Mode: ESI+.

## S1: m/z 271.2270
81.070 | 24 <C6H9+>
83.086 | 21 <C6H11+>
85.065 | 6 <C5H9O+>
85.102 | 5 <C6H13+>
90.055 | 100
93.070 | 5 <C7H9+>
95.086 | 40 <C7H11+>
97.102 | 22 <C7H13+>
99.081 | 5 <C6H11O+>
107.086 | 4 <C8H11+>
109.101 | 31 <C8H13+>
111.117 | 12 <C8H15+>
121.101 | 9 <C9H13+>
123.117 | 14 <C9H15+>
133.101 | 4 <C10H13+>
135.117 | 12 <C10H15+>
137.132 | 7 <C10H17+>
147.117 | 6 <C11H15+>
151.148 | 5 <C11H19+>
161.133 | 4
207.211 | 8
217.195 | 11
225.221 | 6
235.205 | 9
253.216 | 6
271.227 | 35 <C16H31O3+ precursor>
Likely formula C16H30O3 ([M+H]+, ion C16H31O3+). It comes off at 5.2 min.

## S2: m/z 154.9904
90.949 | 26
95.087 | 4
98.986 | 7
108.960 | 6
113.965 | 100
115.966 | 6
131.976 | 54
Reads as inorganic or metal-containing ion. It comes off at 5.2 min.

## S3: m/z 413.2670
81.072 | 4
108.058 | 4 <C7H8O+•>
189.018 | 8
207.126 | 4
301.142 | 29 <C16H22NaO4+>
351.940 | 5
396.423 | 8
413.267 | 100 <C24H38NaO4+ precursor>
Tentatively Dioctyl Phthalate, CCCCCCCCOC(=O)c1ccccc1C(=O)OCCCCCCCC or a related isomer (C24H38O4, [M+Na]+). Class: Benzene and substituted derivatives. It comes off at 5.2 min.
Structure candidates for C24H38O4 [M+Na]+, most likely first: Dioctyl Phthalate, CCCCCCCCOC(=O)c1ccccc1C(=O)OCCCCCCCC, p=61% | Diisooctyl phthalate, CC(C)CCCCCOC(=O)c1ccccc1C(=O)OCCCCCC(C)C, p=6% | none of these, p=33%

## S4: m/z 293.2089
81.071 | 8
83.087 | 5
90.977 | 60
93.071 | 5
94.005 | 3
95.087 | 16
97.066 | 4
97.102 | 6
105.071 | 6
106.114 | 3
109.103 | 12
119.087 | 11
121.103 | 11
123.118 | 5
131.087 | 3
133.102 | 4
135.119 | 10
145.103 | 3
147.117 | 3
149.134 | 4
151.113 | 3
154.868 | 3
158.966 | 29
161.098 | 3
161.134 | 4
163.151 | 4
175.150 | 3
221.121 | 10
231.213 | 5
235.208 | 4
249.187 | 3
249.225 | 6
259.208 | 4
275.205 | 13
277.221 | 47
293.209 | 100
Ion formula probably C16H30NaO3+. Another ion of the same compound would help confirm this. Some main peaks are unassigned, so the spectrum may be mixed. It comes off at 5.2 min.

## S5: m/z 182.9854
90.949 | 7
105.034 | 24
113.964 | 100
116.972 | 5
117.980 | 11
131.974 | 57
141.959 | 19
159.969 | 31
Reads as inorganic or metal-containing ion. It comes off at 5.3 min.

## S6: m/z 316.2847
88.076 | 47 <C4H10NO+>
106.087 | 100 <C4H12NO2+>
107.091 | 4
255.232 | 20
271.209 | 6
299.206 | 4
301.185 | 4
Likely formula C18H37NO3 ([M+H]+, ion C18H38NO3+). Class: Fatty Acyls. This scan alone may not settle the call. It comes off at 5.3 min.

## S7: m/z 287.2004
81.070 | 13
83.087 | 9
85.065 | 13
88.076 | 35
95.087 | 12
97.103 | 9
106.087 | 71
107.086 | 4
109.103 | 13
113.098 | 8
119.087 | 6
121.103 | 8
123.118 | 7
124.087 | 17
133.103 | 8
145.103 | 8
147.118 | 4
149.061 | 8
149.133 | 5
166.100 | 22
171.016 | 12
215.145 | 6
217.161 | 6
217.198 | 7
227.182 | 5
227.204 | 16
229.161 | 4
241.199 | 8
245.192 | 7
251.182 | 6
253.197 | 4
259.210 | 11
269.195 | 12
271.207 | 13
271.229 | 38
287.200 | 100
Ion formula probably C19H27O2+. This scan alone may not settle the call. Some main peaks are unassigned, so the spectrum may be mixed. It comes off at 5.3 min.

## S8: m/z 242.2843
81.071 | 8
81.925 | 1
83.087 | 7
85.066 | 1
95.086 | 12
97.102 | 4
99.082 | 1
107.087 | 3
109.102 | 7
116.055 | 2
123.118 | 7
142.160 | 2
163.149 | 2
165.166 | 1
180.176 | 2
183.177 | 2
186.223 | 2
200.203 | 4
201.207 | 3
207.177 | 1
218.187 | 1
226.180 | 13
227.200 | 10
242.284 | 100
Ion formula probably C16H36N+. This scan alone may not settle the call. It comes off at 5.2 min.

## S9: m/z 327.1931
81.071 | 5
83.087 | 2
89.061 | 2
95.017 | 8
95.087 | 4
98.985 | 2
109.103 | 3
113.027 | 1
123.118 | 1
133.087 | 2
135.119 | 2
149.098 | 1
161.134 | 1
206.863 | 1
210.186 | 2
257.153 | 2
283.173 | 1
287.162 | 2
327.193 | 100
Composition C19H28NaO3+; not identified further. Another ion of the same compound would help confirm this. It comes off at 5.2 min.

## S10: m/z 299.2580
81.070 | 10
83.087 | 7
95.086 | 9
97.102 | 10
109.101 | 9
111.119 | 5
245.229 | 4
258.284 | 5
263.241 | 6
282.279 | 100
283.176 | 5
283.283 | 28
Composition C18H35O3+; not identified further. This scan alone may not settle the call. Some main peaks are unassigned, so the spectrum may be mixed. It comes off at 5.2 min.

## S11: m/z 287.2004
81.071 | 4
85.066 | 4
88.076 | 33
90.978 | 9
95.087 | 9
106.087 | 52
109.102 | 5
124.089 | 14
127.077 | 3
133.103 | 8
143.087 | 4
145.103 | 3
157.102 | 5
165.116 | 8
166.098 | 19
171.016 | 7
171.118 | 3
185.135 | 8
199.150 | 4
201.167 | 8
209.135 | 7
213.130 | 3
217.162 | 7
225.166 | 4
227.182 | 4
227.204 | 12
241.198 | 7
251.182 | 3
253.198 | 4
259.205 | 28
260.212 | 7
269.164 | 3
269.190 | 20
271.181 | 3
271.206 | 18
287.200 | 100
Composition C19H27O2+; not identified further. This scan alone may not settle the call. It comes off at 5.2 min.

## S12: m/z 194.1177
89.060 | 5
107.051 | 3
113.964 | 16
121.103 | 2
131.974 | 9
135.044 | 47 <C8H7O2+ (C3H9N lost)>
136.049 | 5
139.113 | 3
177.166 | 3
194.117 | 100 <C11H16NO2+ precursor>
Composition C11H16NO2+; not identified further. This scan alone may not settle the call. It comes off at 5.2 min.

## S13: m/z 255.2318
79.056 | 16
81.070 | 73 <C6H9+>
83.086 | 91 <C6H11+>
85.066 | 15 <C5H9O+>
85.102 | 35 <C6H13+>
93.071 | 39
95.086 | 89 <C7H11+>
97.066 | 36
97.102 | 88 <C7H13+>
99.082 | 16
107.087 | 48
109.102 | 54 <C8H13+>
111.081 | 31 <C7H11O+>
111.118 | 23
115.077 | 17
121.101 | 63 <C9H13+>
123.117 | 33 <C9H15+>
125.098 | 26
127.041 | 17
129.092 | 8 <C7H13O2+>
135.117 | 74 <C10H15+>
137.134 | 18
139.112 | 29 <C9H15O+>
140.068 | 100
143.108 | 14 <C8H15O2+>
149.132 | 64
153.130 | 23
163.148 | 45
167.145 | 22
181.161 | 15
195.141 | 24
214.220 | 20
219.211 | 78 <C16H27+ (2 H2O lost)>
220.216 | 7
221.192 | 7
237.222 | 39 <C16H29O+ (H2O lost)>
Composition C16H31O2+; not identified further. Class: Fatty Acyls. It comes off at 5.1 min.

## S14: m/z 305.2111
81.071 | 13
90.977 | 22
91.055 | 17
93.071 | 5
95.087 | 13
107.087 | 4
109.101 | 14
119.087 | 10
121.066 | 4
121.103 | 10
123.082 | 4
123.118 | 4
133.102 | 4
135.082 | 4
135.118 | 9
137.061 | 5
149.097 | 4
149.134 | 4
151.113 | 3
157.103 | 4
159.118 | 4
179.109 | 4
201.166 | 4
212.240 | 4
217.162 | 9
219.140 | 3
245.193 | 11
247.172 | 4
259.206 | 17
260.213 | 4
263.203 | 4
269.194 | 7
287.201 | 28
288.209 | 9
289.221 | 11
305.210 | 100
Neutral losses: H2O to 287.201, CH2O2 to 259.206. Small ions: 149.097 C10H13O+, 137.061 C8H9O2+, 135.082 C9H11O+, 133.102 C10H13+, 123.118 C9H15+, 121.066 C8H9O+, 109.101 C8H13+, 93.071 C7H9+, 91.055 C7H7+. Commonly read as 91.055 (benzyl or tropylium), though other structures fit. It comes off at 5.3 min.

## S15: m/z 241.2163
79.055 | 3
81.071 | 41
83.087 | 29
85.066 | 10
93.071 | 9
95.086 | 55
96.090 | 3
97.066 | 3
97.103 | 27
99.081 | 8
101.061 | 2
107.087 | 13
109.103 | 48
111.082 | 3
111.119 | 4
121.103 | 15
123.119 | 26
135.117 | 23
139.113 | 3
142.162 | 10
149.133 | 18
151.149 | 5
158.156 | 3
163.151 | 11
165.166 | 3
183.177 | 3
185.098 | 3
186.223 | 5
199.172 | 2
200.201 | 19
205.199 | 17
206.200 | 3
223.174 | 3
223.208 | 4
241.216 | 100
Composition C15H29O2+; not identified further. Another ion of the same compound would help confirm this. It comes off at 5.3 min.

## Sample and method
Listed for the study as a whole: Homo sapiens, environmental samples
Instrument: Orbitrap (Q-Exactive)
Study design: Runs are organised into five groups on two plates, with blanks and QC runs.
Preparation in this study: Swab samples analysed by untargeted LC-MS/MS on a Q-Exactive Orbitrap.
Sample metadata: material: swab
MassIVE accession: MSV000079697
